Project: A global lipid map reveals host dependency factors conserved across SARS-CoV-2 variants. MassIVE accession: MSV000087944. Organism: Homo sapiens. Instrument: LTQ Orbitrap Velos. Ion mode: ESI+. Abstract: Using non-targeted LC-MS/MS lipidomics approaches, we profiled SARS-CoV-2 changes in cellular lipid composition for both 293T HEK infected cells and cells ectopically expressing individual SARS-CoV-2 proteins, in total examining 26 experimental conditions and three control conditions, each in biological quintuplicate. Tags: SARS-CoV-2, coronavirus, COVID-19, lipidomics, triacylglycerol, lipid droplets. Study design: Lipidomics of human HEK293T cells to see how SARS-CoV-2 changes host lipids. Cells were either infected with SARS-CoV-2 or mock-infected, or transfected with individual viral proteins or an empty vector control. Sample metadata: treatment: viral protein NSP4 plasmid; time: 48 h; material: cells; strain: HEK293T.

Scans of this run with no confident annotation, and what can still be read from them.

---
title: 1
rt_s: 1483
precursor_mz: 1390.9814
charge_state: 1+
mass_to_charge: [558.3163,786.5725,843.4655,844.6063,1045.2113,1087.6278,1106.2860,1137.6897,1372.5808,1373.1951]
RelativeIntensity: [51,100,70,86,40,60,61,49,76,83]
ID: Tentative composition C75H142NO17P2+. This scan alone may not settle the call.

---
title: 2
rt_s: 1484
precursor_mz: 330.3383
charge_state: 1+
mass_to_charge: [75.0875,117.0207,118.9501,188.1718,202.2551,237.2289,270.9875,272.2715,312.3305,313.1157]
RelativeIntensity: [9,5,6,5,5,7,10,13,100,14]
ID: Tentative composition C20H44NO2+.

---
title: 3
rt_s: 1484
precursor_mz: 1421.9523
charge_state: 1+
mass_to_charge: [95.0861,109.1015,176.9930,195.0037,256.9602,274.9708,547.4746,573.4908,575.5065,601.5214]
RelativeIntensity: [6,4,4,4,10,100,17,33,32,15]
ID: A weak lead: CL 68:5, C77H140O17P2, [M+Na]+. Another ion of the same compound would help confirm this. Estimated probability 0.62.
Fragment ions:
- 95.0861 = C7H11+
- 109.1015 = C8H13+
- 176.9930 = C3H7NaO5P+
- 195.0037 = C3H9NaO6P+
- 256.9602 = C3H8NaO8P2+
- 274.9708 = C3H10NaO9P2+

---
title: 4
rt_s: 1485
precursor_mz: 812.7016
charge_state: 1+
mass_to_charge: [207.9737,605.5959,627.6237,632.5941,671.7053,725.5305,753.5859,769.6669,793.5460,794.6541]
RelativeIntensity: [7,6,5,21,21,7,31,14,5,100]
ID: Tentative composition C48H94NO8+. Much of the strong signal is not assigned to this ion.

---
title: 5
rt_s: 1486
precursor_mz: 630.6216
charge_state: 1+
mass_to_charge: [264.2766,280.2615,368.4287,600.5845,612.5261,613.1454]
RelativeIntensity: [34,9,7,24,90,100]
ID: Ion formula C42H80NO2+; adduct and structure open. This scan alone may not settle the call. Much of the strong signal is not assigned to this ion.

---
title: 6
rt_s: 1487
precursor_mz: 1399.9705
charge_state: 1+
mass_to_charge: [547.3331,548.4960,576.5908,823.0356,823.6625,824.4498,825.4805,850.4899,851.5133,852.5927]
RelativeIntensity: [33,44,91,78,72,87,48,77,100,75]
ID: Tentative composition C77H141O17P2+. Another ion of the same compound would help confirm this. Much of the strong signal is not assigned to this ion.

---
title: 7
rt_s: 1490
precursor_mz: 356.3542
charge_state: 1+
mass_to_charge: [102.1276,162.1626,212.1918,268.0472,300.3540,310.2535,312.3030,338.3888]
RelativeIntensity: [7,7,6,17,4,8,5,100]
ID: Ion formula C22H46NO2+; adduct and structure open. Much of the strong signal is not assigned to this ion.

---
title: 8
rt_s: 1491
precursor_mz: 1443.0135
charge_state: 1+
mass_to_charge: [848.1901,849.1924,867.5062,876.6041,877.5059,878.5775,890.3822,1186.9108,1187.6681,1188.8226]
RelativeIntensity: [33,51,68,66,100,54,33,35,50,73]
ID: Tentative composition C79H146NO17P2+. Much of the strong signal is not assigned to this ion.

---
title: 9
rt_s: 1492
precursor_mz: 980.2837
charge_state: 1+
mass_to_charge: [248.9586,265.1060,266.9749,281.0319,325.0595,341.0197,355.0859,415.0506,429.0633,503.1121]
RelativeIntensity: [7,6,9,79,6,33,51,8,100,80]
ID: Likely siloxane background ion. This scan alone may not settle the call. Estimated probability 0.93.

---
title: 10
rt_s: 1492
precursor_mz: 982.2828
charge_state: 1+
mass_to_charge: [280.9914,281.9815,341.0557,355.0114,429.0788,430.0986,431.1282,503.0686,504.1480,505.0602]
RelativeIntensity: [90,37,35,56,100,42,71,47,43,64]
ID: Likely siloxane background ion. This scan alone may not settle the call. Estimated probability 0.93.

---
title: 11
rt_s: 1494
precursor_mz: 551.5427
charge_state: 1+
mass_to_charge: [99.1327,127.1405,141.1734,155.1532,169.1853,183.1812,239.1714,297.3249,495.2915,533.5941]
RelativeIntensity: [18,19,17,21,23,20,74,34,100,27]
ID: Tentative composition C36H71O3+. Another ion of the same compound would help confirm this.

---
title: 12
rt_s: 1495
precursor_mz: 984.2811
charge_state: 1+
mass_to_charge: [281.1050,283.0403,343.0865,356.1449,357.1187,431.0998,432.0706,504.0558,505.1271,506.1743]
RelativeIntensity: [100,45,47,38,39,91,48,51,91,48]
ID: Likely siloxane background ion. This scan alone may not settle the call. Estimated probability 0.93.

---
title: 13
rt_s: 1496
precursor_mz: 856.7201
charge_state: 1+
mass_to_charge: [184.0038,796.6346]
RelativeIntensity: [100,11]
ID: Tentative composition C50H99NO7P+. This scan alone may not settle the call.

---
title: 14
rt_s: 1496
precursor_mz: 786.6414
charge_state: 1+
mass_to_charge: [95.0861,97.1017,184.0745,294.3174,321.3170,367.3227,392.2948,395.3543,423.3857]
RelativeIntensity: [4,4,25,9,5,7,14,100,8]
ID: A weak lead: PE O-40:2, C45H88NO7P, [M+H]+. Estimated probability 0.55.
Fragment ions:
- 95.0861 = C7H11+
- 97.1017 = C7H13+
- 184.0745 = C5H15NO4P+
- 294.3174 = C20H40N+
- 321.3170 = C22H41O+
- 367.3227 = C23H43O3+
- 392.2948 = C20H43NO4P+
- 395.3543 = C25H47O3+
- 423.3857 = C27H51O3+

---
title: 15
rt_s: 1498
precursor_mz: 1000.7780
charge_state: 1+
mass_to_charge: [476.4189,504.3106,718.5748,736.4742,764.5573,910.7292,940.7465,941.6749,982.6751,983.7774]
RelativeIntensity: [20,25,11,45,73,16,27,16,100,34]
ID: Tentative composition C60H107NO8P+. This scan alone may not settle the call.

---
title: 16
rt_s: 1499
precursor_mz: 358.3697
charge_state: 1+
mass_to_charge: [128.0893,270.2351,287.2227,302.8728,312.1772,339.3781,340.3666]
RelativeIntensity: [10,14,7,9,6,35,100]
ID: Tentative composition C22H48NO2+.

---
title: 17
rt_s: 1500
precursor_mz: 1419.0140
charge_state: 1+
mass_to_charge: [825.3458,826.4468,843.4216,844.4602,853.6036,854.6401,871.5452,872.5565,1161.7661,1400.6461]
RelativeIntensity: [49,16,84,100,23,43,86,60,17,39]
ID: Tentative composition C77H146NO17P2+. Much of the strong signal is not assigned to this ion.

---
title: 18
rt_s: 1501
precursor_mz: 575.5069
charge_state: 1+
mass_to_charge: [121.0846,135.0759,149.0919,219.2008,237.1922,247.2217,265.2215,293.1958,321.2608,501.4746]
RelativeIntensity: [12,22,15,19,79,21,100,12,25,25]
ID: Tentative composition C37H67O4+. This scan alone may not settle the call. Much of the strong signal is not assigned to this ion.

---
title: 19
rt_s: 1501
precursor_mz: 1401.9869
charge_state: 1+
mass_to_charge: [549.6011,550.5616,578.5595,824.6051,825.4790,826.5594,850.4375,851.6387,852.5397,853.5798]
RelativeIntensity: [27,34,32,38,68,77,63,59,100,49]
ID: Tentative composition C77H143O17P2+. Another ion of the same compound would help confirm this. Much of the strong signal is not assigned to this ion.

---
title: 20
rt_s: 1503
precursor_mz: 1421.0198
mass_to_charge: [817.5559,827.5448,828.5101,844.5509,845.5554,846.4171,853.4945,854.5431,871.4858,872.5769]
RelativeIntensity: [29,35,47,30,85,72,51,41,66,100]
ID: Tentative composition C77H146NO17P2+. The selected precursor is its M+2 isotope peak.

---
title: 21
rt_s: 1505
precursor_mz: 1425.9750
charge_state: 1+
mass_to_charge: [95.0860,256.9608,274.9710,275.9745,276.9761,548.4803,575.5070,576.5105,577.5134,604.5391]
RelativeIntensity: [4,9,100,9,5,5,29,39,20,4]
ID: Tentative composition C77H142NaO17P2+. The selected precursor is its M+2 isotope peak. Estimated probability 0.70.

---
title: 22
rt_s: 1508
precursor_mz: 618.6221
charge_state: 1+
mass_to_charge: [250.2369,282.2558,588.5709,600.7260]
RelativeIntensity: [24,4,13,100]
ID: Ion formula C41H80NO2+; adduct and structure open. This scan alone may not settle the call. Much of the strong signal is not assigned to this ion.

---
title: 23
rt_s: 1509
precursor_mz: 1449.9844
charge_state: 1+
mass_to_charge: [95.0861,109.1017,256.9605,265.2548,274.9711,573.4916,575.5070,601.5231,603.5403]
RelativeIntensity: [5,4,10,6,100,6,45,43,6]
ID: Tentative composition C79H144NaO17P2+. Estimated probability 0.64.
Fragment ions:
- 95.0861 = C7H11+
- 109.1017 = C8H13+
- 256.9605 = C3H8NaO8P2+
- 265.2548 = C18H33O+
- 274.9711 = C3H10NaO9P2+

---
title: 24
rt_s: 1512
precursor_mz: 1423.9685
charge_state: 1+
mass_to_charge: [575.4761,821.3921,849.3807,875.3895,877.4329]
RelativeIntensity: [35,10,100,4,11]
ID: Tentative composition C77H142NaO17P2+. This scan alone may not settle the call. Much of the strong signal is not assigned to this ion.

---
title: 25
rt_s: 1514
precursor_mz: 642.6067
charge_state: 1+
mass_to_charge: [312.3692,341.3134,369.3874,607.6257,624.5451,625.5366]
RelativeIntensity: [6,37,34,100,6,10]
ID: Tentative composition C39H80NO5+. Much of the strong signal is not assigned to this ion.

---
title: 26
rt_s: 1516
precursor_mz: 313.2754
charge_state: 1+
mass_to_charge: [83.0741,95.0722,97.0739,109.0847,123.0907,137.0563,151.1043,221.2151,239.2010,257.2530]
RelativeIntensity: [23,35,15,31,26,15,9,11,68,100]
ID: Tentative composition C19H37O3+. Much of the strong signal is not assigned to this ion.

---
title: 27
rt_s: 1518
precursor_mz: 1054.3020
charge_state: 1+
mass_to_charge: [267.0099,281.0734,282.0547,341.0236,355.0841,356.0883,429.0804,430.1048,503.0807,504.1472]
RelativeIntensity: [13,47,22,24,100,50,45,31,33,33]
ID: Likely siloxane background ion. This scan alone may not settle the call. Estimated probability 0.93.

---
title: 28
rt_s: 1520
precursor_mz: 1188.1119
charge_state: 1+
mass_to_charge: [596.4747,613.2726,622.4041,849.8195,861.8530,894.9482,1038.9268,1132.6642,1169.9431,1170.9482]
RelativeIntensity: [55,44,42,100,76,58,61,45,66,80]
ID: Tentative composition C74H148NaO8+. Another ion of the same compound would help confirm this. Much of the strong signal is not assigned to this ion.

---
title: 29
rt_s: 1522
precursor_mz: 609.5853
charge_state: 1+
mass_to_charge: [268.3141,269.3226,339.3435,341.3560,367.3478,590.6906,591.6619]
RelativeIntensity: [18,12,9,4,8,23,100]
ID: Likely inorganic or metal-containing ion. Estimated probability 0.80.

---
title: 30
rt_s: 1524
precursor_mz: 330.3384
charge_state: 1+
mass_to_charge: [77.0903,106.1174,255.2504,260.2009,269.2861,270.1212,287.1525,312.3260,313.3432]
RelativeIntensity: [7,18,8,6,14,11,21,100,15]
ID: Tentative composition C20H44NO2+.

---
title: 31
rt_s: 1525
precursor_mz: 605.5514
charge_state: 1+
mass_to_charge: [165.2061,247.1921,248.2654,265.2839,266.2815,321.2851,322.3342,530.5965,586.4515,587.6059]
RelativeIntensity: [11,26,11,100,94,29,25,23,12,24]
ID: Tentative composition C37H74NaO4+. Another ion of the same compound would help confirm this.

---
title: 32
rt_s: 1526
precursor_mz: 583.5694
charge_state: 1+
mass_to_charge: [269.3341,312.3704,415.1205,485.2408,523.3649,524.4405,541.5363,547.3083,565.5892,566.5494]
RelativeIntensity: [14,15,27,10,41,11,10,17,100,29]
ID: Ion formula C37H75O4+; adduct and structure open. This scan alone may not settle the call. Much of the strong signal is not assigned to this ion.

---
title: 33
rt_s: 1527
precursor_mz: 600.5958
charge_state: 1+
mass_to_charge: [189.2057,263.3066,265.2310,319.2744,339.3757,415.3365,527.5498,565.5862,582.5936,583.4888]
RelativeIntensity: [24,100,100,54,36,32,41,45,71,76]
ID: Tentative composition C37H78NO4+. Much of the strong signal is not assigned to this ion.

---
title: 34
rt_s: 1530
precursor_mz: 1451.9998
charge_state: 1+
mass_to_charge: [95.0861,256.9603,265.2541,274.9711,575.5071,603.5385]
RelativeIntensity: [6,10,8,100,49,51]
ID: Likely formula C79H146O17P2 ([M+Na]+, ion C79H146NaO17P2+). Class: Glycerophospholipids. Estimated probability 0.79.
Fragment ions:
- 95.0861 = C7H11+
- 256.9603 = C3H8NaO8P2+
- 265.2541 = C18H33O+
- 274.9711 = C3H10NaO9P2+
